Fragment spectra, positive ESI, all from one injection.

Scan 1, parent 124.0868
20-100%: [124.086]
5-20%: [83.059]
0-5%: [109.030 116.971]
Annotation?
Composition C6H10N3+; not identified further. This scan alone may not settle the call. tR 608 s.

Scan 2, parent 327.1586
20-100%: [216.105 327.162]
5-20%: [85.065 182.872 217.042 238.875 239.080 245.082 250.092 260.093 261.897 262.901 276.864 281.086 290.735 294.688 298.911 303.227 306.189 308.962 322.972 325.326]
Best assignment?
Composition C20H23O4+; not identified further. This scan alone may not settle the call. Some main peaks are unassigned, so the spectrum may be mixed. tR 613 s.

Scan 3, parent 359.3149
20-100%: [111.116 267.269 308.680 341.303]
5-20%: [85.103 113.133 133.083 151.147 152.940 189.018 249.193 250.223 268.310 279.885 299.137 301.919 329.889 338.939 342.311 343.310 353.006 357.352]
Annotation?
Likely formula C21H42O4 ([M+H]+, ion C21H43O4+). tR 615 s.

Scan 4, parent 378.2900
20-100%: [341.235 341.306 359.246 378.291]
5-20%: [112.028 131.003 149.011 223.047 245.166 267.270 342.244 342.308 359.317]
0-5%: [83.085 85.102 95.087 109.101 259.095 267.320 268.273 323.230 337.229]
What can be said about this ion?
Fragments with one fitting formula: 109.101 C8H13+, 95.087 C7H11+, 85.102 C6H13+, 83.085 C6H11+. No confident formula. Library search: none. tR 623 s.

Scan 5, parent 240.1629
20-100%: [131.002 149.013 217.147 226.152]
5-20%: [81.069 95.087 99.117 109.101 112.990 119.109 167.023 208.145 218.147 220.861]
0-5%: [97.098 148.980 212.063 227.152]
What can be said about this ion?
No confident formula. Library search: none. tR 625 s.

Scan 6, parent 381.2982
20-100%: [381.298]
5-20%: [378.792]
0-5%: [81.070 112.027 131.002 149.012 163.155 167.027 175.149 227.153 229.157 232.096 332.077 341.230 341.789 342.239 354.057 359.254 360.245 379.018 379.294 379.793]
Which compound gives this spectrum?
Composition C21H42NaO4+; not identified further. This ion alone may not settle the call. tR 626 s.

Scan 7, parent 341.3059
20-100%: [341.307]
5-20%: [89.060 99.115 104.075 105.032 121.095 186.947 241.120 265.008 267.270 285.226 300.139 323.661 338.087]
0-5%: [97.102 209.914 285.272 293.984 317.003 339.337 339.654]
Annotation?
Tentative composition C21H41O3+. tR 627 s.

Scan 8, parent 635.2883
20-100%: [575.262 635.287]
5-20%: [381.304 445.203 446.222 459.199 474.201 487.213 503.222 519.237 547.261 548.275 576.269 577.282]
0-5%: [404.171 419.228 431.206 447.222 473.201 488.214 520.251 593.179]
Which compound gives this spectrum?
Likely formula C37H38N4O6 ([M+H]+, ion C37H39N4O6+). This scan alone may not settle the call. tR 628 s.
Peaks: 419.228 C21H31N4O5+ | 431.206 C25H27N4O3+ | 446.222 C30H28N3O+ | 447.222 C22H31N4O6+ | 473.201 C35H25N2+ | 474.201 C27H28N3O5+ | 519.237 C32H31N4O3+ | 520.251 C34H34NO4+ | 547.261 C35H35N2O4+ | 575.262 C35H35N4O4+ | 577.282 C35H37N4O4+ | 635.287 C37H39N4O6+ precursor

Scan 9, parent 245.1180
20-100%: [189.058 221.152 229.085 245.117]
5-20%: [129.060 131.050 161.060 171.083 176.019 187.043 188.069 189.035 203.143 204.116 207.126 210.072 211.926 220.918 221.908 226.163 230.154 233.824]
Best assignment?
Tentative composition C15H17O3+. This scan alone may not settle the call. Some main peaks are unassigned, so the spectrum may be mixed. tR 631 s.

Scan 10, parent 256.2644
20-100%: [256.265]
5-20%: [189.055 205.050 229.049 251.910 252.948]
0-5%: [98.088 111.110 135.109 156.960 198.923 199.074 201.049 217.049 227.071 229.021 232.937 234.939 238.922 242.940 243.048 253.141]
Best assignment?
Tentative composition C16H34NO+. This scan alone may not settle the call. tR 633 s.

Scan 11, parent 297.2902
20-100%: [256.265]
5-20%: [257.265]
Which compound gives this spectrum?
Candidate ion formulas, none certain: C18H37N2O+ (30% of fragment height). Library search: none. tR 638 s.

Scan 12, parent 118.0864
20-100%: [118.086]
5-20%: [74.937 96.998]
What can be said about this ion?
Composition C5H12NO2+; not identified further. This scan alone may not settle the call. tR 639 s.

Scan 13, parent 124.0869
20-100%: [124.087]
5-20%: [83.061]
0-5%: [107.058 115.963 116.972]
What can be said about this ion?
Tentative composition C6H10N3+. This scan alone may not settle the call. tR 641 s.

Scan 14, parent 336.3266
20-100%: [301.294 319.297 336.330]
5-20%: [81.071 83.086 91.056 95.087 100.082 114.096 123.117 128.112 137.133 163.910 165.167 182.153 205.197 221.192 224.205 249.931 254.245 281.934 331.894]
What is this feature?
Fragments with one fitting formula: 137.133 C10H17+, 123.117 C9H15+, 83.086 C6H11+, 81.071 C6H9+. No confident formula. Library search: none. tR 641 s.

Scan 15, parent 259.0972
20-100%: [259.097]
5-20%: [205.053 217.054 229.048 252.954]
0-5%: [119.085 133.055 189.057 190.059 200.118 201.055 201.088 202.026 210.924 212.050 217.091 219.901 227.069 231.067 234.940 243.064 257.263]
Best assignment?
Composition C15H15O4+; not identified further. tR 644 s.

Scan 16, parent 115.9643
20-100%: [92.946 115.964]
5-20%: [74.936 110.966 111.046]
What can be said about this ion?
Likely inorganic or metal-containing ion. This scan alone may not settle the call. tR 645 s.

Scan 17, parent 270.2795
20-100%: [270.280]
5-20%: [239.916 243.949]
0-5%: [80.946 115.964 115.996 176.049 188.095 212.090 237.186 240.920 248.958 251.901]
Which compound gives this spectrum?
Composition C17H36NO+; not identified further. This scan alone may not settle the call. tR 647 s.

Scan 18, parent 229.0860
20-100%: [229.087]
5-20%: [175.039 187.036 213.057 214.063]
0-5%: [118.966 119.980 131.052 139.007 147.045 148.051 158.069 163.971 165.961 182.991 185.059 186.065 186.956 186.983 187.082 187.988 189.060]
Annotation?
Composition C14H13O3+; not identified further. tR 654 s.

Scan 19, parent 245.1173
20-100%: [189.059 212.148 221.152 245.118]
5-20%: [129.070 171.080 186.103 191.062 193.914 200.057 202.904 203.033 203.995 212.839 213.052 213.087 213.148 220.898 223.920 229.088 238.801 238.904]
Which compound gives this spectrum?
Tentative composition C15H17O3+. This scan alone may not settle the call. Some main peaks are unassigned, so the spectrum may be mixed. tR 663 s.

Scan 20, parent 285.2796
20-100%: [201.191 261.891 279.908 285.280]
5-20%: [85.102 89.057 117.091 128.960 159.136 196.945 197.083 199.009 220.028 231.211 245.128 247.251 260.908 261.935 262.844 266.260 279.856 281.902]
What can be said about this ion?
Tentative composition C18H37O2+. This scan alone may not settle the call. Some main peaks are unassigned, so the spectrum may be mixed. tR 664 s.

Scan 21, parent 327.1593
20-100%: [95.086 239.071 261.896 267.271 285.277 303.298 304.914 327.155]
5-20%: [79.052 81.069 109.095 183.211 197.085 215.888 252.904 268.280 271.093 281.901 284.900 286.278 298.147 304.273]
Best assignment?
Tentative composition C20H23O4+. This scan alone may not settle the call. Some main peaks are unassigned, so the spectrum may be mixed. tR 665 s.

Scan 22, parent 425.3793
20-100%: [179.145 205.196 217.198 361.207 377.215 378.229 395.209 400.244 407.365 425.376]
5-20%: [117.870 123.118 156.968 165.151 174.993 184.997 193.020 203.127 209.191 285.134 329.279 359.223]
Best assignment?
Composition C30H49O+; not identified further. This scan alone may not settle the call. Some main peaks are unassigned, so the spectrum may be mixed. tR 666 s.

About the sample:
Source: Citrus sinensis
Mass spectrometer: maXis 4G
Preparation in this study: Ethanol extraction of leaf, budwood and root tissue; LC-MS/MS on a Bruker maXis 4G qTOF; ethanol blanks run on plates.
Health: Sick
Setting: orchard grove
Extract: ethanol
Material: Budwood
Disease rating: 4
Strain: Parson Brown scion
Genotype: rootstock Sour Orange
Project: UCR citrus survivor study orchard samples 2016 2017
